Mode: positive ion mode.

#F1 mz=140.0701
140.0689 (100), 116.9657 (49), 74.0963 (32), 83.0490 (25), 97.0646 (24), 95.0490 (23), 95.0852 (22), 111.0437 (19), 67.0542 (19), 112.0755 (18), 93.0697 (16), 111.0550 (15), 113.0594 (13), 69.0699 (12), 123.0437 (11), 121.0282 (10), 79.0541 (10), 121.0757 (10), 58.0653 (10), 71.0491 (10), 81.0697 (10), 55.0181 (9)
Ion formula C7H10NO2+; adduct and structure open. Confidence 0.95. Elutes at 0.7 min.
Fragment ions: 55.0181 = C3H3O+ loss of C4H7NO; 58.0653 = C3H8N+ loss of C4H2O2; 67.0542 = C5H7+ loss of C2H3NO2; 69.0699 = C5H9+ loss of C2HNO2; 71.0491 = C4H7O+ loss of C3H3NO; 79.0541 = C6H7+ loss of CH3NO2; 81.0697 = C6H9+ loss of CHNO2; 83.0490 = C5H7O+ loss of C2H3NO; 95.0490 = C6H7O+ loss of CH3NO; 97.0646 = C6H9O+ loss of HNCO; 111.0437 = C6H7O2+ loss of CH3N; 112.0755 = C6H10NO+ loss of CO; 113.0594 = C6H9O2+ loss of HCN; 123.0437 = C7H7O2+ loss of NH3; 140.0689 = C7H10NO2+ (precursor)

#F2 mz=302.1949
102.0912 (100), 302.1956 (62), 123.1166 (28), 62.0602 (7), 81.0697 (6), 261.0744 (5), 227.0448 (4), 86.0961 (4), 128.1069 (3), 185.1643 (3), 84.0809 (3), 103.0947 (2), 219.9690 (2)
[M+H]+ of C15H27NO5; best candidate, uncertain: CC1(C)CC(OC(=O)CCC(=O)O)CC(C)(C)N1CCO. Confidence 0.64. Elutes at 0.7 min.
Structure candidates for C15H27NO5 [M+H]+, most likely first: CC1(C)CC(OC(=O)CCC(=O)O)CC(C)(C)N1CCO, p=64%; CC1(C)CC(O)CC(C)(C)N1CCOC(=O)CCC(=O)O, p=5%; CCON1C(C)(C)CC(OC(=O)CCC(=O)O)CC1(C)C, p=4%; CC(O)N1C(C)(C)CC(OC(=O)CCC(=O)O)CC1(C)C, p=3%; other, p=24%
Fragment ions: 62.0602 = C2H8NO+; 81.0697 = C6H9+; 102.0912 = C5H12NO+; 123.1166 = C9H15+; 302.1956 = C15H28NO5+ (precursor)

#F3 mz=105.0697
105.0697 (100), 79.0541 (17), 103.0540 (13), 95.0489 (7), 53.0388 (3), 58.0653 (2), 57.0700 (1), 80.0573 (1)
Ion formula C8H9+; adduct and structure open. Elutes at 0.7 min.

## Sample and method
Organism or sample type: Alternaria
Mass spectrometer: Q Exactive
Study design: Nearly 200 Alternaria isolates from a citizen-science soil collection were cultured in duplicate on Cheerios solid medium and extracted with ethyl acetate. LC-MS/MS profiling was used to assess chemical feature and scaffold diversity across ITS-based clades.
Material: fungal culture extract
Extract: ethyl acetate
Time: 3 weeks
Method: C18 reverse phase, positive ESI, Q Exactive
Project: Chemical and Genetic Fungal Diversity
MassIVE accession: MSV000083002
